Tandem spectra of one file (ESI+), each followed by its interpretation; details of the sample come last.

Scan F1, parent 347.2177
- Dominant: 86.0980 / 132.1020 [C6H14NO2+] / 128.1077 [C7H14NO+] / 174.1130 [C8H16NO3+]
- Major: 156.1017 [C8H14NO2+]
-> The ion is C16H31N2O6+. Class: Carboxylic acids and derivatives. Confidence 1.00. Elutes at 8.3 min.

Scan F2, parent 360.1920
- Dominant: 263.1396 [C14H19N2O3+] / 70.0677 / 360.1938 [precursor]
- Minor: 217.1332 [C13H17N2O+] / 126.0552 [C6H8NO2+] / 98.0609 [C5H8NO+] / 120.0822 / 195.1130 [C10H15N2O2+] / 166.0858 [C9H12NO2+] / 213.1253
- Trace: 167.1190 / 262.3069 / 245.1297
-> [M+H]+ of C19H25N3O4; a weak lead is Pro-Pro-Phe, O=C(O)C(Cc1ccccc1)NC(=O)C1CCCN1C(=O)C1CCCN1 or something close to it. Class: Polypeptides. Confidence 0.57. Elutes at 8.2 min.
Candidates for C19H25N3O4 [M+H]+, with the chance of each: Pro-Pro-Phe, O=C(O)C(Cc1ccccc1)NC(=O)C1CCCN1C(=O)C1CCCN1, p=0.57; Pro-Phe-Pro, O=C(NC(Cc1ccccc1)C(=O)N1CCCC1C(=O)O)C1CCCN1, p=0.04; something else, p=0.39

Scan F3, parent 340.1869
- Dominant: 70.0671 / 181.0965 [C9H13N2O2+]
- Major: 209.0913 [C10H13N2O3+] / 84.0453 [C4H6NO+] / 86.0972 [C5H12N+] / 132.1020 [C6H14NO2+]
- Minor: 229.1560 [C11H21N2O3+]
- Trace: 241.1548 / 322.1724 / 144.1021 / 69.0709 / 169.1336
-> The ion is C16H26N3O5+. Confidence 1.00. Elutes at 8.3 min.

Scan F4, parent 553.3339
- Dominant: 244.1275 / 553.3310 [precursor]
- Major: 169.1326 / 357.2109 / 197.1256 [C5H17N4O4+] / 401.1205
- Minor: 400.1320 / 147.0756 [C5H11N2O3+] / 401.1365 / 311.1392 / 310.2098 [C11H28N5O5+] / 70.0683 / 380.1341 / 243.0828 [C7H11N6O4+] / 211.1375 / 311.1273 / 227.0997 [C5H15N4O6+] / 380.2081 [C20H30NO6+] / 241.0630 / 270.0873 [C14H12N3O3+] / 263.1351 [C9H19N4O5+] / 255.1417 [C6H19N6O5+]
-> Tentative composition C26H45N6O7+. Confidence 0.55. Elutes at 8.2 min.
Candidates for C26H44N6O7 [M+H]+, with the chance of each: CC(C)CC(N)C(=O)N1CCCC1C(=O)NC(C(=O)N1CCCC1C(=O)NC(CCC(N)=O)C(=O)O)C(C)C, p=0.29; something else, p=0.71

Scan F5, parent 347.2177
- Dominant: 86.0979 / 128.1082 [C7H14NO+] / 132.1025 [C6H14NO2+] / 174.1123 [C8H16NO3+]
- Major: 156.1025 [C8H14NO2+]
-> The ion is C16H31N2O6+. Confidence 1.00. Elutes at 8.2 min.

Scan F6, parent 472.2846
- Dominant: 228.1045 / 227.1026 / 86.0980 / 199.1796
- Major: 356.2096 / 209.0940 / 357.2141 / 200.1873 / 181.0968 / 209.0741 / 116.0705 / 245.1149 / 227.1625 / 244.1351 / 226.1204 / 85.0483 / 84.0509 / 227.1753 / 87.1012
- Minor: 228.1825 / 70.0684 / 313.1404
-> C22H39N4O7+; most likely C22H38N4O7 as [M+H]+. No structure assigned. What was isolated is the M+1 isotope of that ion. Confidence 0.87. Elutes at 8.4 min.

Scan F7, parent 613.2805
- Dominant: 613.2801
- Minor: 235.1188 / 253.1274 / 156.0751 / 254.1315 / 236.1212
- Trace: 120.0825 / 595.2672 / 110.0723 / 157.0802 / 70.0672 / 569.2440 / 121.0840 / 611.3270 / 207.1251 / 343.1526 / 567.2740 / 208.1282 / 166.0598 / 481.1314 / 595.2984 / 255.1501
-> Tentative composition C29H38N7O8+. What was isolated is the M+1 isotope of that ion. Confidence 0.64. Elutes at 8.3 min.

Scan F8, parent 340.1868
- Dominant: 70.0667 / 181.0968 [C9H13N2O2+]
- Major: 209.0918 [C10H13N2O3+] / 84.0450 [C4H6NO+] / 86.0970 [C5H12N+] / 132.1022 [C6H14NO2+] / 229.1528
- Minor: 322.1738 [C16H24N3O4+] / 241.1588
- Trace: 276.1725 / 69.0733
-> The ion is C16H26N3O5+. Confidence 1.00. Elutes at 8.3 min.

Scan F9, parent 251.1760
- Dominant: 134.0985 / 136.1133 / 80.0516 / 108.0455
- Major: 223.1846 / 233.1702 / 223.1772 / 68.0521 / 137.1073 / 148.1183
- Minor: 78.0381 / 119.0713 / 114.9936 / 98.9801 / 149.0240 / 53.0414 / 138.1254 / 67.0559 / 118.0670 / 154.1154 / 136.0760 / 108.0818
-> By mass alone: 137.1073 C8H13N2+, 136.1133 C9H14N+, 108.0818 C7H10N+, 108.0455 C6H6NO+. Formula: undetermined. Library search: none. Elutes at 8.3 min.

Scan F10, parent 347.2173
- Dominant: 86.0979 / 128.1073 [C7H14NO+] / 132.1024 [C6H14NO2+] / 174.1126 [C8H16NO3+]
- Major: 156.1017 [C8H14NO2+]
-> The ion is C16H31N2O6+. Class: Carboxylic acids and derivatives. Confidence 1.00. Elutes at 8.3 min.

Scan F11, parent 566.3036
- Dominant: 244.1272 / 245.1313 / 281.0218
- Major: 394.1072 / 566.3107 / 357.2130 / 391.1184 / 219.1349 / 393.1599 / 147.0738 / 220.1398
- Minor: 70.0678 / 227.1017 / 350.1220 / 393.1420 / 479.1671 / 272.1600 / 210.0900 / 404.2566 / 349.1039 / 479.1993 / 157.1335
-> Tentative composition C26H41N6O8+. What was isolated is the M+1 isotope of that ion. Confidence 0.68. Elutes at 8.3 min.

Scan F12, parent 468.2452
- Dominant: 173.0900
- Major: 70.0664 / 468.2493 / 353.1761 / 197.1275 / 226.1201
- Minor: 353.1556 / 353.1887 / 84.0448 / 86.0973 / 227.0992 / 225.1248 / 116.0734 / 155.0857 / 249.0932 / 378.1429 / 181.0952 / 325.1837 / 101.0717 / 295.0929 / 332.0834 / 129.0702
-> By mass alone: 155.0857 C12H11+, 101.0717 C4H9N2O+, 86.0973 C5H12N+, 84.0448 C4H6NO+. Formula: undetermined. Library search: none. Elutes at 8.4 min.

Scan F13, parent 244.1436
- Dominant: 156.0792 / 167.0722 [C12H9N+•] / 168.0796 [C12H10N+] / 128.0609 [C10H8+•] / 144.0811 [C10H10N+]
- Major: 129.0698 [C10H9+] / 127.0533 [C10H7+] / 227.1206
- Minor: 143.0722 [C10H9N+•] / 185.1070 [C12H13N2+] / 154.0720 / 215.1163 [C13H15N2O+] / 169.0730 / 166.0634 / 141.0580 / 155.0758 / 130.0679 / 173.1060 [C11H13N2+] / 170.0849 / 158.0960 [C11H12N+] / 77.0428 / 103.0544 [C8H7+]
-> C14H18N3O+; most likely C14H17N3O as [M+H]+. No structure assigned. Confidence 0.97. Elutes at 8.2 min.

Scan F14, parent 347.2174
- Dominant: 86.0979 / 128.1072 [C7H14NO+] / 132.1020 [C6H14NO2+] / 174.1126 [C8H16NO3+]
- Major: 156.1019 [C8H14NO2+]
-> The ion is C16H31N2O6+. Class: Carboxylic acids and derivatives. Confidence 1.00. Elutes at 8.3 min.

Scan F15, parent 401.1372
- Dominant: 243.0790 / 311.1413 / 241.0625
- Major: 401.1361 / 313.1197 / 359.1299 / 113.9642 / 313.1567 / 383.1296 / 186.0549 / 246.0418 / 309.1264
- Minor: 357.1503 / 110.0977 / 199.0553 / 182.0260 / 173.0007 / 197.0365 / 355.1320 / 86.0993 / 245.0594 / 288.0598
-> Precursor loses CH2O2 to 355.1320. Formula candidates: C17H25N2O7S+ (score 0.45, explains 93%). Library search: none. Elutes at 8.3 min.

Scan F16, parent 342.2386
- Dominant: 86.0973 [C5H12N+] / 199.1796 [C11H23N2O+] / 116.0701 [C5H10NO2+]
- Major: 70.0674 / 227.1745 [C12H23N2O2+]
- Minor: 229.1542 [C11H21N2O3+] / 69.0712
-> [M+H]+ of C17H31N3O4; a weak lead is Ile-Ile-Pro, CCC(C)C(N)C(=O)NC(C(=O)N1CCCC1C(=O)O)C(C)CC or something close to it. Class: Carboxylic acids and derivatives. Confidence 0.53. Elutes at 8.2 min.
Candidates for C17H31N3O4 [M+H]+, with the chance of each: Ile-Ile-Pro, CCC(C)C(N)C(=O)NC(C(=O)N1CCCC1C(=O)O)C(C)CC, p=0.13; Ile-Leu-Pro, CCC(C)C(N)C(=O)NC(CC(C)C)C(=O)N1CCCC1C(=O)O, p=0.08; Leu-Ile-Pro, CCC(C)C(NC(=O)C(N)CC(C)C)C(=O)N1CCCC1C(=O)O, p=0.05; Leu-Leu-Pro, CC(C)CC(N)C(=O)NC(CC(C)C)C(=O)N1CCCC1C(=O)O, p=0.05; something else, p=0.69

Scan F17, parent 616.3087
- Dominant: 616.3091 [precursor] / 354.1779 [C15H24N5O5+]
- Major: 226.1188 [C10H16N3O3+] / 373.1856
- Minor: 391.1995 / 376.1925 / 70.0670 / 263.1387 [C14H19N2O3+] / 198.1255 / 208.1061 / 166.0857 [C9H12NO2+] / 337.1540 [C20H21N2O3+] / 115.0865 [C5H11N2O+] / 374.1694 / 209.0909
- Trace: 243.1479 / 326.1845 / 240.0986 / 181.0961 / 279.1318 / 257.1230 / 599.2988
-> [M+H]+ of C29H41N7O8; a weak lead is NC(=O)CCC(NC(=O)C1CCCN1)C(=O)NC(CCC(N)=O)C(=O)N1CCCC1C(=O)NC(Cc1ccccc1)C(=O)O or something close to it. Class: Polypeptides. Confidence 0.52. Elutes at 8.2 min.
Candidates for C29H41N7O8 [M+H]+, with the chance of each: NC(=O)CCC(NC(=O)C1CCCN1)C(=O)NC(CCC(N)=O)C(=O)N1CCCC1C(=O)NC(Cc1ccccc1)C(=O)O, p=0.33; something else, p=0.67

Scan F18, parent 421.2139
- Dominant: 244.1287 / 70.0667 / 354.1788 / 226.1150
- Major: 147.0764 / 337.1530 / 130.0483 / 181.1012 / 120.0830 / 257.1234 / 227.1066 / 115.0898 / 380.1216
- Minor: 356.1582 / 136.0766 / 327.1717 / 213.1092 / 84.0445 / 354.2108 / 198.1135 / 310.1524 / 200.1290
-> By mass alone: 136.0766 C8H10NO+, 84.0445 C4H6NO+. Formula: undetermined. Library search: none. Elutes at 8.2 min.

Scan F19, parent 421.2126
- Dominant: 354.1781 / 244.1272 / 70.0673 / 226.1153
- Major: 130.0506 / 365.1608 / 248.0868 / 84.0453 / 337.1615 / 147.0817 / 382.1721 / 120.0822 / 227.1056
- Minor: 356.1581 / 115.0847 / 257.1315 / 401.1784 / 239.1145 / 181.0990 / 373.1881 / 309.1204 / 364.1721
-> By mass alone: 130.0506 C5H8NO3+, 84.0453 C4H6NO+. Possible markers: 84.0453 (glutamate or glutamine fragment). Formula: undetermined. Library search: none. Elutes at 8.2 min.

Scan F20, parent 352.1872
- Dominant: 136.0757 [C8H10NO+]
- Major: 91.0566
- Minor: 119.0496 [C8H7O+] / 148.0794 / 221.0911 [C11H13N2O3+] / 132.1009 [C6H14NO2+] / 143.1187 [C7H15N2O+] / 189.1229 [C8H17N2O3+] / 193.0961 [C10H13N2O2+] / 86.0993
- Trace: 235.1459 / 147.0453
-> [M+H]+ of C17H25N3O5; a weak lead is Tyr-Gly-Leu, CC(C)CC(NC(=O)CNC(=O)C(N)Cc1ccc(O)cc1)C(=O)O or something close to it. Confidence 0.52. Elutes at 8.3 min.
Candidates for C17H25N3O5 [M+H]+, with the chance of each: Tyr-Gly-Leu, CC(C)CC(NC(=O)CNC(=O)C(N)Cc1ccc(O)cc1)C(=O)O, p=0.24; Tyr-Gly-Ile, CCC(C)C(NC(=O)CNC(=O)C(N)Cc1ccc(O)cc1)C(=O)O, p=0.07; something else, p=0.69

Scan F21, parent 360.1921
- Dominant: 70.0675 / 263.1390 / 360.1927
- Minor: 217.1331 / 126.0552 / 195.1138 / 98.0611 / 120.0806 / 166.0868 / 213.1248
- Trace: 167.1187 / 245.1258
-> The ion is C19H26N3O4+. Elutes at 8.2 min.

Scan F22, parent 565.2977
- Dominant: 244.1304 [C10H18N3O4+]
- Major: 565.2975 [precursor] / 147.0768 [C5H11N2O3+]
- Minor: 219.1307 / 403.2520 / 227.1023 / 357.2156 / 70.0673 / 130.0499 [C5H8NO3+] / 86.0983 / 385.2492 [C23H33N2O3+] / 201.1280 [C14H17O+] / 272.1654 [C17H22NO2+] / 349.0800 [C14H13N4O7+] / 379.0777 / 213.1240 [C10H17N2O3+] / 157.1347 [C8H17N2O+] / 185.1262
- Trace: 529.1236 / 181.0982 / 226.1207 / 173.1265
-> C26H41N6O8+; most likely C26H40N6O8 as [M+H]+. No structure assigned. Confidence 0.71. Elutes at 8.3 min.

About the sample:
Source given for the study: vinegar
Mass spectrometer: Agilent 5977B,  TripleTOF5600
Sample metadata: material: commercial vinegar
Project: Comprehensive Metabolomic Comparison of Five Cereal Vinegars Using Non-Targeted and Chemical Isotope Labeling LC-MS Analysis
